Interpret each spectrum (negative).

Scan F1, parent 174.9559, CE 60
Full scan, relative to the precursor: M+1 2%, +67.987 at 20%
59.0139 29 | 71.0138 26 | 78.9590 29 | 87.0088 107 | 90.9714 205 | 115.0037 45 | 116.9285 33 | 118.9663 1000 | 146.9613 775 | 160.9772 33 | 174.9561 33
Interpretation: Likely calcium adduct ion: CaC3H3O6-. (p = 0.89). Retention 372 s.

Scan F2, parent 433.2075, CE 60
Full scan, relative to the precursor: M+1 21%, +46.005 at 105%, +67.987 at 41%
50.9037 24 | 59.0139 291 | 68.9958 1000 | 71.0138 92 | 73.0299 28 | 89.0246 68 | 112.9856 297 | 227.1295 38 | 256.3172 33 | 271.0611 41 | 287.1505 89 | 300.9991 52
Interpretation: Composition C20H33O10-; not identified further. A better scan would help confirm this. Much of the strong signal is not assigned to this ion. Retention 373 s.

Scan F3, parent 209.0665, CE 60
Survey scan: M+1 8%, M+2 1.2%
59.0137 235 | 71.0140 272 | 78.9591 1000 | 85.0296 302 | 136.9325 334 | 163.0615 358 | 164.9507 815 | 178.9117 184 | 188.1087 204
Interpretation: Composition C7H13O7-; not identified further. Much of the strong signal is not assigned to this ion. Retention 374 s.

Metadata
Acquired on: Thermo Q Exactive Orbitrap
Study design: Holm oak seedlings from two populations were either kept well watered and uninoculated or exposed to combined stress (Phytophthora cinnamomi inoculation plus withheld water). Leaf metabolomes were compared on day 12 to find pathways tied to pathogen and drought response.
Run type: pooled QC
Method: negative mode
This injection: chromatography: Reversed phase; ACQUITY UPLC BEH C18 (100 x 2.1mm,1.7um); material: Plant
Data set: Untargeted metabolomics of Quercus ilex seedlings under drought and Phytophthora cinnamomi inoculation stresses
